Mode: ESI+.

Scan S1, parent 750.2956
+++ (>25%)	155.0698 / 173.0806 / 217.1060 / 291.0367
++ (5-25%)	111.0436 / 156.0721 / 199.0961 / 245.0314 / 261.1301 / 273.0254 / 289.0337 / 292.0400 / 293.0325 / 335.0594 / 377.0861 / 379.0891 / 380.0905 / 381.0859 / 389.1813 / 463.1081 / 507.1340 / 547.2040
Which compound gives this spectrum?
Candidate ion formulas, none certain: C36H48NO16+ (score 0.17, explains 95%). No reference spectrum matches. Retention 7.4 min.

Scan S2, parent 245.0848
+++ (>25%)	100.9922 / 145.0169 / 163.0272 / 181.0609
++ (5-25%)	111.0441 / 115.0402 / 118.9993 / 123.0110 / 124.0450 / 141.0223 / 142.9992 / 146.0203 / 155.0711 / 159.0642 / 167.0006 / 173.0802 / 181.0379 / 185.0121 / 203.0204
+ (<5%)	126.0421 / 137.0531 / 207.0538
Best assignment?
Probably not a sample metabolite as such: calcium adduct ion, CaC8H19N3OS+. Estimated probability 0.58. Retention 4.7 min.

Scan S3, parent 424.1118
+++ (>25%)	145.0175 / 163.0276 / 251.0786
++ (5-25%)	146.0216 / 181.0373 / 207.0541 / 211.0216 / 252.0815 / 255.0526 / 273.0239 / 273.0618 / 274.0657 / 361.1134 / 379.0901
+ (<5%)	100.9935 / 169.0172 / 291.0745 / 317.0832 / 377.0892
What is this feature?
Candidate ion formulas, none certain: C14H23N3O10P+ (score 0.11, explains 97%). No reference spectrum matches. Retention 3.7 min.

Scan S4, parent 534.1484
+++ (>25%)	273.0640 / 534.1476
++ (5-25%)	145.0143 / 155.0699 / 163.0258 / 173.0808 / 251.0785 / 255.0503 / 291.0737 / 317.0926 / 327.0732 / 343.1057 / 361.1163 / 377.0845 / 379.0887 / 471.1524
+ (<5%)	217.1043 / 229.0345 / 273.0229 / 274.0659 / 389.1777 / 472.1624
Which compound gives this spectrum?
Candidate ion formulas, none certain: C21H28NO15+ (score 0.13, explains 96%). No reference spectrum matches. Retention 5.5 min.

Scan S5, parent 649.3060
+++ (>25%)	155.0703 / 173.0812 / 217.1062 [C10H17O5+] / 649.3076 [C30H49O15+ (precursor)]
++ (5-25%)	111.0448 [C6H7O2+] / 156.0734 / 199.0955 [C10H15O4+] / 218.1114 / 261.1314 [C12H21O6+] / 345.1528 [C16H25O8+] / 389.1799 [C18H29O9+] / 433.2083 [C20H33O10+] / 605.2775 [C28H45O14+ (C2H4O lost)]
+ (<5%)	112.0459 / 127.0733 / 243.1181 / 262.1356 / 346.1606 / 390.1778 / 434.2087 / 561.2575 [C26H41O13+ (C4H8O2 lost)] / 606.2859
Identity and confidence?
Best ion formula, uncertain: C30H49O15+. Estimated probability 0.66. Retention 6.4 min.
Chance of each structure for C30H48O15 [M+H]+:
- O=C1CCCCC(=O)OCCOCCOC(=O)CCCCC(=O)OCCOCCOC(=O)CCCCC(=O)OCCOCCO1 (in silico) 22%
- not listed 78%

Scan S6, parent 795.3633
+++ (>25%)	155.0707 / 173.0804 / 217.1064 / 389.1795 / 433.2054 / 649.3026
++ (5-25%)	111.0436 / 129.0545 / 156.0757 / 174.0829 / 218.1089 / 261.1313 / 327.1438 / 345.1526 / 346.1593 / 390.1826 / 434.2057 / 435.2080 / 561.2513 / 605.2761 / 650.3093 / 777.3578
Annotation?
Losses from the precursor: H2O to 777.3578, C6H10O4 to 649.3026. Formula: undetermined. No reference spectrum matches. Retention 6.2 min.

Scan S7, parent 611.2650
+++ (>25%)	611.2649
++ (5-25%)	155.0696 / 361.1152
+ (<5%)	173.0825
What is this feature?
Best ion formula, uncertain: C34H40N2NaO7+. This ion alone may not settle the call. Estimated probability 0.65. Retention 6.4 min.

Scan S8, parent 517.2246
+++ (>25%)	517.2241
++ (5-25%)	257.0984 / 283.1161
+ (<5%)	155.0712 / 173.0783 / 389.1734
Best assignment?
Candidate ion formulas, none certain: C22H38NaO12+ (score 0.37, explains 100%). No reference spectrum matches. Retention 4.8 min.

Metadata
Source given for the study: Homo sapiens
MS platform: maXis
Material: child mattress dust
Health: no asthma
Dataset: Mattress Dust
